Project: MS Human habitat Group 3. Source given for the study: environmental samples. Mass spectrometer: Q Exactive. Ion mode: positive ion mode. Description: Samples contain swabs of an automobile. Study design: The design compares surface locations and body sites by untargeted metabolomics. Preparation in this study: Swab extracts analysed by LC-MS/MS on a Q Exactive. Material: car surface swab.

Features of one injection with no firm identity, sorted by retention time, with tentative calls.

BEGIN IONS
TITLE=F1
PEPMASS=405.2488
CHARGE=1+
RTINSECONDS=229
388.241 167
387.237 563 C20H35O7+ loss of H2O
371.203 48
370.231 61
369.227 197 C20H33O6+ loss of 2 H2O
246.142 104
245.138 630 C12H21O5+ loss of C8H16O3
228.131 61
227.127 390 C12H19O4+ loss of C8H18O4
218.147 108
217.143 686 C11H21O4+ loss of C9H16O4
199.132 44 C11H19O3+
190.115 105
189.112 871 C9H17O4+
171.102 192 C9H15O3+
153.091 107 C9H13O2+
143.107 148 C8H15O2+
137.060 31
135.080 91
126.100 105
125.096 999
118.050 46
111.081 29
109.101 40
109.065 30
107.086 280 C8H11+
98.105 69
97.102 728 C7H13+
95.086 58 C7H11+
95.050 34
93.070 59 C7H9+
85.065 30
83.086 220 C6H11+
83.050 40
81.070 130 C6H9+
79.055 131 C6H7+
END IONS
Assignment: Ion formula probably C20H37O8+.

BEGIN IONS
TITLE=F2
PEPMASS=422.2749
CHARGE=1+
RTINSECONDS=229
388.241 254
387.237 877 C20H35O7+ loss of H2O + NH3
370.231 73
369.227 256 C20H33O6+ loss of 2 H2O + NH3
246.142 144
245.138 861 C12H21O5+ loss of C8H19NO3
228.131 89
227.127 418 C12H19O4+ loss of C8H21NO4
218.146 123
217.143 940 C11H21O4+
190.115 118
189.112 933 C9H17O4+
171.102 114 C9H15O3+
153.091 128 C9H13O2+
149.096 58 C10H13O+
143.106 189 C8H15O2+
135.080 116
133.101 64 C10H13+
126.099 83
125.096 999
123.081 67
121.101 61 C9H13+
119.086 63 C9H11+
109.101 72 C8H13+
109.065 80 C7H9O+
107.086 285 C8H11+
99.045 64 C5H7O2+
98.105 57
97.102 627 C7H13+
95.086 81 C7H11+
95.050 73 C6H7O+
93.070 87 C7H9+
83.086 186 C6H11+
83.050 77 C5H7O+
81.070 124 C6H9+
79.055 144 C6H7+
END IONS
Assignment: Ion formula probably C20H40NO8+.

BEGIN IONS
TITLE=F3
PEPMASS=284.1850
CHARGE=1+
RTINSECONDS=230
253.086 999
225.091 330
224.201 386
211.135 296 C15H17N+•
193.122 694 C12H17O2+ loss of C3H9NO2
175.112 283 C12H15O+ loss of C3H11NO3
163.075 922
157.101 330 C12H13+ loss of C3H13NO4
153.091 300 C9H13O2+ loss of C6H13NO2
149.096 288 C10H13O+ loss of C5H13NO3
147.117 389 C11H15+ loss of C4H11NO4
145.101 263 C11H13+ loss of C4H13NO4
135.082 258
133.101 451 C10H13+ loss of C5H13NO4
131.085 268 C10H11+ loss of C5H15NO4
130.086 273
125.098 316
123.081 316
121.102 503 C9H13+ loss of C6H13NO4
119.086 506 C9H11+ loss of C6H15NO4
111.081 458 C7H11O+ loss of C8H15NO3
109.101 574 C8H13+ loss of C7H13NO4
109.065 379 C7H9O+ loss of C8H17NO3
107.086 568 C8H11+ loss of C7H15NO4
105.070 354 C8H9+ loss of C7H17NO4
99.081 386 C6H11O+ loss of C9H15NO3
99.045 351 C5H7O2+ loss of C10H19NO2
97.065 328 C6H9O+ loss of C9H17NO3
95.086 845 C7H11+ loss of C8H15NO4
95.050 588 C6H7O+ loss of C9H19NO3
93.071 601 C7H9+ loss of C8H17NO4
91.055 298 C7H7+ loss of C8H19NO4
83.086 480 C6H11+
81.070 760 C6H9+
81.034 534 C5H5O+
79.055 297 C6H7+
END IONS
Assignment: Composition C15H26NO4+; not identified further.

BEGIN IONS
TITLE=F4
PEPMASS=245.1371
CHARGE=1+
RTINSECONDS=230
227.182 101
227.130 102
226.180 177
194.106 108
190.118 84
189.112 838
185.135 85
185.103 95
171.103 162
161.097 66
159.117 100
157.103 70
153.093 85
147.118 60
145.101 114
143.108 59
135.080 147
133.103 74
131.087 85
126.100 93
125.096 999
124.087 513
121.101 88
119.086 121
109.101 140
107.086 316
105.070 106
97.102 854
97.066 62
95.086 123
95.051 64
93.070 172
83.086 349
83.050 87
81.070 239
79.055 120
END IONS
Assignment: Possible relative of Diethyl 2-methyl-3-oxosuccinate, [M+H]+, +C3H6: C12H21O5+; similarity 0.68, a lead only. Ranked ion formulas (unconfirmed): C12H21O5+ (75% of fragment height). If right, neutral C12H20O5, [M+H]+. Under C12H21O5+: fragment formulas: 189.112 C9H17O4+, 145.101 C11H13+, 121.101 C9H13+, 119.086 C9H11+, 109.101 C8H13+, 107.086 C8H11+, 105.070 C8H9+, 97.102 C7H13+, 95.086 C7H11+, 93.070 C7H9+, 83.086 C6H11+, 83.050 C5H7O+, 81.070 C6H9+, 79.055 C6H7+.

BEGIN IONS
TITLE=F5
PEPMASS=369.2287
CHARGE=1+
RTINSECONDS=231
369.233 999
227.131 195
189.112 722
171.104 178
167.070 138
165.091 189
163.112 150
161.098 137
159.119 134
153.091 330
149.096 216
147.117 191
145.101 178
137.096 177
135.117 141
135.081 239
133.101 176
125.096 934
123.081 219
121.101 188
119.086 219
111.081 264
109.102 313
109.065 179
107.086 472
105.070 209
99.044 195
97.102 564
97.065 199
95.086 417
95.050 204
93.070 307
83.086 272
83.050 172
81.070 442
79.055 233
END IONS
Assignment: Fragments with one fitting formula: 163.112 C11H15O+, 149.096 C10H13O+, 147.117 C11H15+, 145.101 C11H13+, 137.096 C9H13O+, 135.117 C10H15+, 133.101 C10H13+, 121.101 C9H13+, 119.086 C9H11+, 111.081 C7H11O+, 109.102 C8H13+, 109.065 C7H9O+, 107.086 C8H11+, 105.070 C8H9+, 99.044 C5H7O2+, 97.102 C7H13+, 97.065 C6H9O+, 95.086 C7H11+, 95.050 C6H7O+, 93.070 C7H9+, 83.086 C6H11+, 83.050 C5H7O+, 81.070 C6H9+, 79.055 C6H7+.

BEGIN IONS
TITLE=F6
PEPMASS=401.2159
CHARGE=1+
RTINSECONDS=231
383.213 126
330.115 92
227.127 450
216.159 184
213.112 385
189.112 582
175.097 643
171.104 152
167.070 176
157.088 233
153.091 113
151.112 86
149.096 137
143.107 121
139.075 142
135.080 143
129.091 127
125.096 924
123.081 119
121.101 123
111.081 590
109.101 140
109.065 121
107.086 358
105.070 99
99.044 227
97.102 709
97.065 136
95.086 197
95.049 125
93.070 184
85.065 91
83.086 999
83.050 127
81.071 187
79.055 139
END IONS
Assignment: Ranked ion formulas (unconfirmed): C20H33O8+ (89% of fragment height). If right, neutral C20H32O8, [M+H]+. Under C20H33O8+: assigned ions: 227.127 C12H19O4+, 213.112 C11H17O4+, 189.112 C9H17O4+, 175.097 C8H15O4+, 167.070 C9H11O3+, 153.091 C9H13O2+, 151.112 C10H15O+, 149.096 C10H13O+, 143.107 C8H15O2+, 139.075 C8H11O2+, 129.091 C7H13O2+, 121.101 C9H13+, 111.081 C7H11O+, 109.101 C8H13+, 109.065 C7H9O+, 107.086 C8H11+, 105.070 C8H9+, 99.044 C5H7O2+, 97.102 C7H13+, 97.065 C6H9O+, 95.086 C7H11+, 95.049 C6H7O+, 93.070 C7H9+, 85.065 C5H9O+, 83.086 C6H11+, 83.050 C5H7O+, 81.071 C6H9+, 79.055 C6H7+.

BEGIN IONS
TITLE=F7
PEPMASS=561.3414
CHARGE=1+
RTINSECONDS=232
561.342 999 C32H49O8+ precursor
543.333 47 C32H47O7+ loss of H2O
445.257 135
177.112 56
165.090 57 C10H13O2+
153.092 51 C9H13O2+
149.096 70 C10H13O+
147.118 47 C11H15+
145.101 57 C11H13+
143.106 61 C8H15O2+
141.091 58 C8H13O2+
135.081 73
133.102 50 C10H13+
133.086 121
125.096 165
123.081 113
121.101 67 C9H13+
121.066 48 C8H9O+
119.086 73 C9H11+
111.081 61 C7H11O+
109.102 62 C8H13+
109.065 100 C7H9O+
107.086 130 C8H11+
105.071 51 C8H9+
101.061 47 C5H9O2+
99.044 121 C5H7O2+
97.065 84 C6H9O+
95.086 71 C7H11+
95.050 93 C6H7O+
93.070 83 C7H9+
89.060 196
87.045 49 C4H7O2+
85.065 78 C5H9O+
83.050 90 C5H7O+
81.071 81 C6H9+
79.055 53 C6H7+
END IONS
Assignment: Ion formula probably C32H49O8+. This ion alone may not settle the call.

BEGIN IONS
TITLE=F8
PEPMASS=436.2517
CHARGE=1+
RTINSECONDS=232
402.221 342
401.217 999 C20H33O8+ loss of H2O + NH3
383.206 273 C20H31O7+ loss of 2 H2O + NH3
245.138 354 C12H21O5+ loss of C8H17NO4
231.122 359
227.127 830 C12H19O4+
213.112 738 C11H17O4+
189.112 396 C9H17O4+
175.099 292 C11H13NO+•
157.088 149 C11H11N+•
153.091 144 C9H13O2+
149.098 197
139.075 150 C8H11O2+
137.096 140 C9H13O+
135.081 189
133.101 169 C10H13+
125.096 596
123.081 200
123.044 151 C7H7O2+
121.102 195 C9H13+
121.065 150 C8H9O+
119.086 212 C9H11+
111.081 294 C7H11O+
109.101 192 C8H13+
109.065 222 C7H9O+
107.086 319 C8H11+
105.070 175 C8H9+
99.045 189 C5H7O2+
97.102 282 C7H13+
97.065 202 C6H9O+
95.086 234 C7H11+
95.050 232 C6H7O+
93.070 269 C7H9+
85.065 154 C5H9O+
83.086 354 C6H11+
81.071 227 C6H9+
END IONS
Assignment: Ion formula probably C20H38NO9+.

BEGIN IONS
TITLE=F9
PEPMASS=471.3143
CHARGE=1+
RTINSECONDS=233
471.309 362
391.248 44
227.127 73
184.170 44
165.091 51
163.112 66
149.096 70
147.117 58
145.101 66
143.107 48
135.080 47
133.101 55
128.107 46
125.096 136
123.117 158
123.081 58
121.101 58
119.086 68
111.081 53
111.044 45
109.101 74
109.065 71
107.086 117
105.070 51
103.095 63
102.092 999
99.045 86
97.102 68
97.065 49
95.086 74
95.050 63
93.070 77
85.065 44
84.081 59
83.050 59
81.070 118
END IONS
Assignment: Fragments with one fitting formula: 163.112 C11H15O+, 149.096 C10H13O+, 147.117 C11H15+, 145.101 C11H13+, 133.101 C10H13+, 123.117 C9H15+, 121.101 C9H13+, 119.086 C9H11+, 111.081 C7H11O+, 109.101 C8H13+, 109.065 C7H9O+, 107.086 C8H11+, 105.070 C8H9+, 102.092 C5H12NO+, 99.045 C5H7O2+, 97.102 C7H13+, 95.086 C7H11+, 95.050 C6H7O+, 93.070 C7H9+, 84.081 C5H10N+, 83.050 C5H7O+, 81.070 C6H9+.

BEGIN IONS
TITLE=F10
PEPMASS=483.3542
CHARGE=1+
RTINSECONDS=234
447.347 57
233.175 73 C12H25O4+
176.136 40
175.133 324 C9H19O3+
165.091 26
161.096 23
157.101 23
153.093 23
149.096 33
145.101 29
135.082 31
133.101 40 C10H13+
131.086 22
125.096 45
123.081 39
123.044 58 C7H7O2+
121.101 28
121.065 24
119.086 35
118.094 72
117.091 999 C6H13O2+
115.076 144 C6H11O2+
111.081 33
109.102 32
109.065 40 C7H9O+
107.086 56 C8H11+
105.070 31
101.096 36
99.081 70 C6H11O+
99.044 48 C5H7O2+
97.065 48 C6H9O+
95.086 35
95.050 35
93.070 40 C7H9+
83.050 32
81.071 47 C6H9+
END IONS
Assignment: Likely PPG (8), CC(O)COC(C)COC(C)COC(C)COC(C)COC(C)COC(C)COC(C)CO or a close isomer (C24H50O9, [M+H]+). Likely class: Organooxygen compounds.
Candidates for C24H50O9 [M+H]+, with the chance of each: PPG (8), CC(O)COC(C)COC(C)COC(C)COC(C)COC(C)COC(C)COC(C)CO: 32%; CC(O)COC(C)COC(C)COC(C)COCC(C)OCC(C)OCC(C)OCC(C)O: 6%; other: 62%

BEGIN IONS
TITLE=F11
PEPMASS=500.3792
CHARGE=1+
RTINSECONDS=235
484.356 21
483.353 67 C24H51O9+ loss of NH3
447.346 22
291.216 46
234.178 28
233.175 170 C12H25O4+
176.136 58
175.133 458 C9H19O3+
157.122 24
118.095 75
117.091 999 C6H13O2+
115.076 142 C6H11O2+
101.096 39
99.081 56 C6H11O+
END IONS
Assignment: [M+NH4]+ of C24H50O9, probably PPG (8), CC(O)COC(C)COC(C)COC(C)COC(C)COC(C)COC(C)COC(C)CO. Likely class: Organooxygen compounds.
Candidates for C24H50O9 [M+NH4]+, with the chance of each: PPG (8), CC(O)COC(C)COC(C)COC(C)COC(C)COC(C)COC(C)COC(C)CO: 77%; OCCCOCCCOCCCOCCCOCCCOCCCOCCCOCCCO: 5%; CC(O)COC(C)COC(C)COC(C)COCC(C)OCC(C)OCC(C)OCC(C)O: 4%; other: 14%

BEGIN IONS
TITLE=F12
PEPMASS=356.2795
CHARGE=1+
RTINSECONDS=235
356.279 999 C20H38NO4+ precursor
325.107 35
307.096 53
254.215 70
217.147 30
169.086 59 C9H13O3+ loss of C11H25NO
149.096 32 C10H13O+
141.091 29 C8H13O2+
140.143 154 C9H18N+
137.060 58 C8H9O2+
129.055 48 C6H9O3+
125.096 51
124.120 29
123.117 262 C9H15+
123.081 35
121.101 34 C9H13+
119.086 32 C9H11+
115.076 31 C6H11O2+
111.081 28 C7H11O+
111.044 58 C6H7O2+
109.101 48 C8H13+
109.065 35 C7H9O+
107.086 52 C8H11+
105.070 32 C8H9+
101.060 48 C5H9O2+
99.045 36 C5H7O2+
97.102 29 C7H13+
97.065 30 C6H9O+
95.086 116 C7H11+
95.050 33 C6H7O+
93.070 44 C7H9+
84.081 63 C5H10N+
83.086 69 C6H11+
83.050 30 C5H7O+
81.070 136 C6H9+
79.055 30 C6H7+
END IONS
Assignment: C20H38NO4+; most likely C20H37NO4 as [M+H]+. No structure assigned. Likely class: Fatty Acyls. This scan alone may not settle the call.
Candidates for C20H37NO4 [M+H]+, with the chance of each: COC(=O)CCCCCCCCC(=O)OC1CC(C)(C)NC(C)(C)C1 (in silico): 18%; other: 82%

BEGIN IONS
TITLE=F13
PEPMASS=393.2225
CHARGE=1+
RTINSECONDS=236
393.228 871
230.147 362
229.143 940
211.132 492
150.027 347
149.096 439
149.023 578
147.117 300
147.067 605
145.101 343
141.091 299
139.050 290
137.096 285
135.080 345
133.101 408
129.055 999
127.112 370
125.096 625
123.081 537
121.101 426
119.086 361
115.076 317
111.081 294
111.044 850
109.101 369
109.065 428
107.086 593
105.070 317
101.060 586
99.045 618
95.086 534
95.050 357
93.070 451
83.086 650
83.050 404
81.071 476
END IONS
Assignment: Fragments with one fitting formula: 149.096 C10H13O+, 147.117 C11H15+, 147.067 C7H7N4+, 145.101 C11H13+, 141.091 C8H13O2+, 139.050 C6H7N2O2+, 137.096 C9H13O+, 133.101 C10H13+, 129.055 C6H9O3+, 127.112 C8H15O+, 121.101 C9H13+, 119.086 C9H11+, 115.076 C6H11O2+, 111.081 C7H11O+, 111.044 C6H7O2+, 109.101 C8H13+, 109.065 C7H9O+, 107.086 C8H11+, 105.070 C8H9+, 101.060 C5H9O2+, 99.045 C5H7O2+, 95.086 C7H11+, 95.050 C6H7O+, 93.070 C7H9+, 83.086 C6H11+, 83.050 C5H7O+, 81.071 C6H9+.

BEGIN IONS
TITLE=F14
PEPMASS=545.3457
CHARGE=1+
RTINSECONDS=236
545.347 999 C30H50NaO7+ precursor
227.127 82
183.101 76 C10H15O3+
167.107 71 C10H15O2+
165.091 78 C10H13O2+
163.112 70 C11H15O+
153.091 87 C9H13O2+
149.096 87 C10H13O+
145.101 67 C11H13+
143.106 109 C8H15O2+
139.075 67 C8H11O2+
137.096 68 C9H13O+
135.081 109
133.101 97 C10H13+
133.086 75
127.075 75 C7H11O2+
125.096 220
125.060 84 C7H9O2+
123.081 135
121.101 70 C9H13+
119.086 83 C9H11+
111.081 85 C7H11O+
109.101 97 C8H13+
109.065 150 C7H9O+
107.086 181 C8H11+
105.070 92 C8H9+
99.044 193 C5H7O2+
97.065 91 C6H9O+
95.086 123 C7H11+
95.050 133 C6H7O+
93.070 114 C7H9+
89.060 139
85.065 108 C5H9O+
83.086 69 C6H11+
83.050 111 C5H7O+
81.071 107 C6H9+
END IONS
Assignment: Ion formula probably C30H50NaO7+. This scan alone may not settle the call.

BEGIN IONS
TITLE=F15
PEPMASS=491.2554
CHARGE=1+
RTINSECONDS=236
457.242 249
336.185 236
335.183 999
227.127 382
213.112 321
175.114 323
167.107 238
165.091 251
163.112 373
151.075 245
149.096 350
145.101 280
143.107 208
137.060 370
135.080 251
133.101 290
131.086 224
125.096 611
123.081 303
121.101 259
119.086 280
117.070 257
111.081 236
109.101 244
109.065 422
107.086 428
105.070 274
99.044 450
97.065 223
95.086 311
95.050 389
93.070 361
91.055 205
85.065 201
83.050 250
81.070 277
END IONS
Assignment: Fragments with one fitting formula: 163.112 C11H15O+, 149.096 C10H13O+, 145.101 C11H13+, 143.107 C8H15O2+, 133.101 C10H13+, 131.086 C10H11+, 121.101 C9H13+, 119.086 C9H11+, 117.070 C9H9+, 111.081 C7H11O+, 109.101 C8H13+, 109.065 C7H9O+, 107.086 C8H11+, 105.070 C8H9+, 99.044 C5H7O2+, 97.065 C6H9O+, 95.086 C7H11+, 95.050 C6H7O+, 93.070 C7H9+, 91.055 C7H7+, 85.065 C5H9O+, 83.050 C5H7O+, 81.070 C6H9+.

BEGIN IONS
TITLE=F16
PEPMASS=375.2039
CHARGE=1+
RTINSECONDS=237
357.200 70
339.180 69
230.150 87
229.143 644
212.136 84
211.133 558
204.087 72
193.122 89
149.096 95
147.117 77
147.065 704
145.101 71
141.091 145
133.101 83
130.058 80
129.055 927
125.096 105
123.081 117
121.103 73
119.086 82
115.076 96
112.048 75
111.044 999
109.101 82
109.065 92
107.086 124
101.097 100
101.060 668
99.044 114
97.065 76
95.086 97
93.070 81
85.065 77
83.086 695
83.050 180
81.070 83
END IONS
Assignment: Fragments with one fitting formula: 149.096 C10H13O+, 147.117 C11H15+, 145.101 C11H13+, 141.091 C8H13O2+, 133.101 C10H13+, 129.055 C6H9O3+, 119.086 C9H11+, 115.076 C6H11O2+, 111.044 C6H7O2+, 109.101 C8H13+, 109.065 C7H9O+, 107.086 C8H11+, 101.097 C6H13O+, 101.060 C5H9O2+, 99.044 C5H7O2+, 97.065 C6H9O+, 95.086 C7H11+, 93.070 C7H9+, 85.065 C5H9O+, 83.086 C6H11+, 83.050 C5H7O+, 81.070 C6H9+.
